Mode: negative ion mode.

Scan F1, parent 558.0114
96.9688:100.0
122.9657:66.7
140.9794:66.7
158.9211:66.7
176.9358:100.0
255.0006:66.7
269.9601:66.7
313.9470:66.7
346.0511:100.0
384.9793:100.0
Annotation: Likely inorganic or metal-containing ion. It comes off at 480 s.

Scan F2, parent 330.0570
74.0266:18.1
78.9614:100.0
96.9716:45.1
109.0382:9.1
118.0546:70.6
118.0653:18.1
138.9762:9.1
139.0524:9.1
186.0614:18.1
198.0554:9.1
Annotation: Likely inorganic or metal-containing ion. This scan alone may not settle the call. It comes off at 481 s.

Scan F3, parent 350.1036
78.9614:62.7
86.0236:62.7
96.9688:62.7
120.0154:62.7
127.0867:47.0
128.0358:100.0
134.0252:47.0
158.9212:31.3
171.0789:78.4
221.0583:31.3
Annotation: Likely formula C12H21N3O7S ([M-H]-, ion C12H20N3O7S-). Likely class: Carboxylic acids and derivatives. This scan alone may not settle the call. It comes off at 481 s.
Annotated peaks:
- 86.0236 = C3H4NO2-
- 127.0867 = C6H11N2O-
- 128.0358 = C5H6NO3-
- 134.0252 = C7H4NO2-
- 171.0789 = C10H9N3-•
- 221.0583 = C7H13N2O4S-

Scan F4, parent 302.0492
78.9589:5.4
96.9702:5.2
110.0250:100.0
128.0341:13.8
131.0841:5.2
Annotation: Likely formula C11H15NO10 ([M-H-H2O]-, ion C11H12NO9-). This ion alone may not settle the call. It comes off at 482 s.
Annotated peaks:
- 110.0250 = C5H4NO2-
- 128.0341 = C5H6NO3-

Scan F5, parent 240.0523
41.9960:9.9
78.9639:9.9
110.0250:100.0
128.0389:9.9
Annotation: Tentative composition C10H10NO6-. This scan alone may not settle the call. It comes off at 483 s.
Annotated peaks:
- 110.0250 = C5H4NO2-

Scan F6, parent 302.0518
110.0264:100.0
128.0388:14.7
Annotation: The ion is C11H12NO9-. This ion alone may not settle the call. Some main peaks are unassigned, so the spectrum may be mixed. It comes off at 484 s.

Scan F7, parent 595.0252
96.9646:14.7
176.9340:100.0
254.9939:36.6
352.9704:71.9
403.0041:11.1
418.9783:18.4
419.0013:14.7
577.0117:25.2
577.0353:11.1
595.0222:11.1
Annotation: Likely inorganic or metal-containing ion. It comes off at 485 s.

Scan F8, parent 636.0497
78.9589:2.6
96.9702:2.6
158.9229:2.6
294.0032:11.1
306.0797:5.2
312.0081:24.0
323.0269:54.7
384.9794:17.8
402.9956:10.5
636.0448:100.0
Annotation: Likely formula C17H25N3O19P2 ([M-H]-, ion C17H24N3O19P2-). Likely class: Pyrimidine nucleotides. It comes off at 485 s.
Possible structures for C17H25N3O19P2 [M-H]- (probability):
- 0.10 O=C(O)C(=O)NC1C(OP(=O)(O)OP(=O)(O)OCC2OC(n3ccc(=O)[nH]c3=O)C(O)C2O)OC(CO)C(O)C1O (in silico)
- 0.05 O=C(CO)NC1C(OP(=O)(O)OP(=O)(O)OCC2OC(n3ccc(=O)[nH]c3=O)C(O)C2O)OC(C(=O)O)C(O)C1O (in silico)
- 0.03 O=C(O)CNC(=O)C1OC(OP(=O)(O)OP(=O)(O)OCC2OC(n3ccc(=O)[nH]c3=O)C(O)C2O)C(O)C(O)C1O (in silico)
- 0.82 something else
Annotated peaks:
- 78.9589 = O3P-
- 96.9702 = H2O4P-
- 636.0448 = precursor

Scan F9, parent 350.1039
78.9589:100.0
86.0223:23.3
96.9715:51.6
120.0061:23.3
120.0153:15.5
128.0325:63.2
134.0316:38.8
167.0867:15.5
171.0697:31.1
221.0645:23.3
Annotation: The ion is C12H20N3O7S-. This scan alone may not settle the call. Some main peaks are unassigned, so the spectrum may be mixed. It comes off at 486 s.

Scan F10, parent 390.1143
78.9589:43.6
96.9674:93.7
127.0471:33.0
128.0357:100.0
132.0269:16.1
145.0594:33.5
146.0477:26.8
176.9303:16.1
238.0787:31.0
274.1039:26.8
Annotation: The ion is C14H20N3O10-. This scan alone may not settle the call. It comes off at 486 s.

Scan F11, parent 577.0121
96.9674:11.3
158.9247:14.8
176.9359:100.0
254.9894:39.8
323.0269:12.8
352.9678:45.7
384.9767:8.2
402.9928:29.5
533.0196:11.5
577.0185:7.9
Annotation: Likely formula C15H20N2O18P2 ([M-H]-, ion C15H19N2O18P2-). It comes off at 486 s.
Possible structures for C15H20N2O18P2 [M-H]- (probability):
- 0.13 O=CC(COP(=O)(O)OP(=O)(O)OC1OC(C(=O)O)C(O)C(O)C1O)OC(C=O)n1ccc(=O)[nH]c1=O
- 0.13 O=C(O)C1OC(OP(=O)(O)OP(=O)(O)OCC2OC(n3ccc(=O)[nH]c3=O)C(O)C2O)C(O)C(O)C1=O (in silico)
- 0.74 something else
Annotated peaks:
- 533.0196 = C14H19N2O16P2- loss of CO2

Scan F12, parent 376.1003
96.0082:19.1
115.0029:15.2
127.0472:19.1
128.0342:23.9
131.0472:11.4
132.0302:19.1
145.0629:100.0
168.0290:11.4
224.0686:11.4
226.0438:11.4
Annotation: Likely formula C13H19N3O10 ([M-H]-, ion C13H18N3O10-). It comes off at 487 s.

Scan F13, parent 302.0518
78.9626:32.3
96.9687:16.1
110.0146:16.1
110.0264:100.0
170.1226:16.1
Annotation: Tentative composition C11H12NO9-. This ion alone may not settle the call. Some main peaks are unassigned, so the spectrum may be mixed. It comes off at 488 s.

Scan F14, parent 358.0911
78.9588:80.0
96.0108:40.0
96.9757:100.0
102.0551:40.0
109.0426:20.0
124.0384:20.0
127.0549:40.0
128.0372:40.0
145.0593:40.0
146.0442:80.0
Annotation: Tentative composition C13H16N3O9-. This ion alone may not settle the call. It comes off at 488 s.

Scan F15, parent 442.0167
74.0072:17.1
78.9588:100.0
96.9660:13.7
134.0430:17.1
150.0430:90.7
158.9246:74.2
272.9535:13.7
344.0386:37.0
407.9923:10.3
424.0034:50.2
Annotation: Likely Guanosine diphosphate, Nc1nc(=O)c2ncn(C3OC(COP(=O)(O)OP(=O)(O)O)C(O)C3O)c2[nH]1 (C10H15N5O11P2, [M-H]-). Likely class: Purine nucleotides. It comes off at 488 s.
Possible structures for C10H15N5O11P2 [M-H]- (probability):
- 0.78 Guanosine diphosphate, Nc1nc(=O)c2ncn(C3OC(COP(=O)(O)OP(=O)(O)O)C(O)C3O)c2[nH]1
- 0.22 something else
Annotated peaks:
- 78.9588 = O3P- metaphosphate
- 344.0386 = C10H11N5O7P- loss of H3PO4
- 424.0034 = C10H12N5O10P2- loss of H2O

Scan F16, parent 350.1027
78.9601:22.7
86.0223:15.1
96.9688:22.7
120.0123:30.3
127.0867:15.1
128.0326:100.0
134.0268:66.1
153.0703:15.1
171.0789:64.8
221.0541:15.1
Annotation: Likely formula C12H21N3O7S ([M-H]-, ion C12H20N3O7S-). Likely class: Carboxylic acids and derivatives. It comes off at 489 s.
Annotated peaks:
- 120.0123 = C3H6NO2S-
- 127.0867 = C6H11N2O-
- 134.0268 = C4H8NO2S-
- 171.0789 = C10H9N3-•

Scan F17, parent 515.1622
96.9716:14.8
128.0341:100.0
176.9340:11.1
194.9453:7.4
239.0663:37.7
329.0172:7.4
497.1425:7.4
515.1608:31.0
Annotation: Likely formula C20H28N4O12 ([M-H]-, ion C20H27N4O12-). This scan alone may not settle the call. It comes off at 489 s.
Possible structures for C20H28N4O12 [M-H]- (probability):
- 0.10 O=C(O)CCC(NC(=O)C(CCC(=O)O)NC(=O)C(CCC(=O)O)NC(=O)C1CCC(=O)N1)C(=O)O (in silico)
- 0.05 O=C(O)CCC1NC(=O)C(CCC(=O)O)NC(=O)C(CCC(=O)O)NC(=O)C(CCC(=O)O)NC1=O (in silico)
- 0.85 something else
Annotated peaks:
- 128.0341 = C5H6NO3-
- 239.0663 = C10H11N2O5-
- 515.1608 = precursor

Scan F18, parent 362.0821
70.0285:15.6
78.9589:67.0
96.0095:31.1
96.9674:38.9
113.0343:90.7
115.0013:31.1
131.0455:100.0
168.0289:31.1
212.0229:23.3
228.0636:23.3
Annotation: Likely formula C12H17N3O10 ([M-H]-, ion C12H16N3O10-). This scan alone may not settle the call. It comes off at 490 s.
Possible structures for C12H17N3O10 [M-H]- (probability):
- 0.41 Asp-Asp-Asp, NC(CC(=O)O)C(=O)NC(CC(=O)O)C(=O)NC(CC(=O)O)C(=O)O
- 0.59 something else
Annotated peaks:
- 96.0095 = C4H2NO2-
- 113.0343 = C4H5N2O2-
- 131.0455 = C4H7N2O3-
- 168.0289 = C7H6NO4-

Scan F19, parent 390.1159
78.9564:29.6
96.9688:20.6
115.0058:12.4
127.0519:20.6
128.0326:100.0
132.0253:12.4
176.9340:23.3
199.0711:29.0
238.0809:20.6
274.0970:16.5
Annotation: Tentative composition C14H20N3O10-. It comes off at 490 s.

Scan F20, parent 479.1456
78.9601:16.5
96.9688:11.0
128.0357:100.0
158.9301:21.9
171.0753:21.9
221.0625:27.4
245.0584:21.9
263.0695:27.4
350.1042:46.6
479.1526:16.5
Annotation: Losses from the precursor: C5H7NO3 to 350.1042. By mass alone: 128.0357 C5H6NO3-. Formula: undetermined. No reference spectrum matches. It comes off at 490 s.

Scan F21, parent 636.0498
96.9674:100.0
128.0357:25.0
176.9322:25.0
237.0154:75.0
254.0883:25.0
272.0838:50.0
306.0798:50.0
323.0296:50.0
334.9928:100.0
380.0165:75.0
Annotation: Tentative composition C17H24N3O19P2-. Likely class: Pyrimidine nucleotides. This scan alone may not settle the call. It comes off at 490 s.
Annotated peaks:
- 128.0357 = C5H6NO3-
- 254.0883 = C8H16NO8-

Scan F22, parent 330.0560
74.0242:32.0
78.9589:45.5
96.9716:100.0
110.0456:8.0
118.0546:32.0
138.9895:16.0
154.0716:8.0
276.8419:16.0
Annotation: Likely inorganic or metal-containing ion. It comes off at 490 s.

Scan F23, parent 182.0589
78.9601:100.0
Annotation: The ion is C5H13NO4P-. This scan alone may not settle the call. It comes off at 491 s.

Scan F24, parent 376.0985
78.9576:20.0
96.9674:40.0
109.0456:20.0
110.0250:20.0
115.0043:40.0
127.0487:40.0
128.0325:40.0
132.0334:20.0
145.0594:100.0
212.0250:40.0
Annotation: Tentative composition C13H18N3O10-. It comes off at 491 s.

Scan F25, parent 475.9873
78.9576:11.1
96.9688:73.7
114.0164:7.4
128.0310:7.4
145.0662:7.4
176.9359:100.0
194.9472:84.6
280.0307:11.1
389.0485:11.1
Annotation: Likely inorganic or metal-containing ion. It comes off at 491 s.

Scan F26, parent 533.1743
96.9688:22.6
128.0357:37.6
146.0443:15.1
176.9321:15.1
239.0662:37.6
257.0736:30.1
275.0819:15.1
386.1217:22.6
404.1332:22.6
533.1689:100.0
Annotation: Tentative composition C20H29N4O13-. It comes off at 492 s.
Possible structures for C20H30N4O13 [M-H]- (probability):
- 0.05 NC(CCC(=O)O)C(=O)NC(CCC(=O)O)C(=O)NC(CCC(=O)O)C(=O)NC(CCC(=O)O)C(=O)O (in silico)
- 0.05 NC(CCC(=O)NC(CCC(=O)NC(CCC(=O)NC(CCC(=O)O)C(=O)O)C(=O)O)C(=O)O)C(=O)O (in silico)
- 0.04 NC(CCC(=O)NC(CCC(=O)NC(CCC(=O)O)C(=O)NC(CCC(=O)O)C(=O)O)C(=O)O)C(=O)O
- 0.86 something else
Annotated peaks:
- 128.0357 = C5H6NO3-
- 239.0662 = C10H11N2O5-
- 257.0736 = C5H13N4O8-
- 275.0819 = C17H11N2O2-
- 386.1217 = C15H20N3O9-
- 533.1689 = precursor

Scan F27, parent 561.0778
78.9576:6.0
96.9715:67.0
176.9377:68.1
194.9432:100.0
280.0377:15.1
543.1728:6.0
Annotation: Likely inorganic or metal-containing ion. It comes off at 492 s.

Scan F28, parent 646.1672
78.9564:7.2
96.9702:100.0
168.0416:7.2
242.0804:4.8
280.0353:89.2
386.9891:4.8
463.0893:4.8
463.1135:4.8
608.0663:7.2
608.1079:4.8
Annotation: Formula candidates: C30H33NO13P- (score 0.14, explains 74%). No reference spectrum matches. It comes off at 493 s.

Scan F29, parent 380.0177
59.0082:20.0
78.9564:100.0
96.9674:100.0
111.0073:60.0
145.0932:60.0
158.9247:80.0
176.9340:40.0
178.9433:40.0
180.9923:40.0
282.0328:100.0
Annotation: The ion is C8H16NO12P2-. This scan alone may not settle the call. Some main peaks are unassigned, so the spectrum may be mixed. It comes off at 494 s.

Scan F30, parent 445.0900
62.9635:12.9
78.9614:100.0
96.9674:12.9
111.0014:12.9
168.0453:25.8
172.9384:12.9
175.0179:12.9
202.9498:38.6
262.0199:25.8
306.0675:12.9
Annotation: Likely inorganic or metal-containing ion. It comes off at 494 s.

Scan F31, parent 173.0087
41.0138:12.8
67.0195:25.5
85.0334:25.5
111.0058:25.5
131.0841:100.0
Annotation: Likely formula C6H6O6 ([M-H]-, ion C6H5O6-). Some main peaks are unassigned, so the spectrum may be mixed. It comes off at 495 s.

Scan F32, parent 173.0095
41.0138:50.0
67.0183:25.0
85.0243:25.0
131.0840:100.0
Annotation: The ion is C6H5O6-. This scan alone may not settle the call. Some main peaks are unassigned, so the spectrum may be mixed. It comes off at 497 s.

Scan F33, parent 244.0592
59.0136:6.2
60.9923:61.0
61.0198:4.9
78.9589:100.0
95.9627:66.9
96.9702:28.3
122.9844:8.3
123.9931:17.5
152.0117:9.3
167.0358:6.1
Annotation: By mass alone: 59.0136 C2H3O2-. Formula candidates: C6H15NO7P- (score 0.31, explains 90%). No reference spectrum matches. It comes off at 498 s.

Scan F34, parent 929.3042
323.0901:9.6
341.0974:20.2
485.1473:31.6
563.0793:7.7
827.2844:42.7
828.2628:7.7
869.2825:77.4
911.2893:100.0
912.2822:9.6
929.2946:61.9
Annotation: Losses from the precursor: H2O to 911.2893, C2H4O2 to 869.2825. Formula: undetermined. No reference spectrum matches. It comes off at 499 s.

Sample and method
Sample origin: Homo sapiens
MS platform: ABI Sciex 6600 TripleTOF
Strain: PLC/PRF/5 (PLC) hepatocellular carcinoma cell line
Genotype: circLARP2 knockout
Material: Cultured cells
Run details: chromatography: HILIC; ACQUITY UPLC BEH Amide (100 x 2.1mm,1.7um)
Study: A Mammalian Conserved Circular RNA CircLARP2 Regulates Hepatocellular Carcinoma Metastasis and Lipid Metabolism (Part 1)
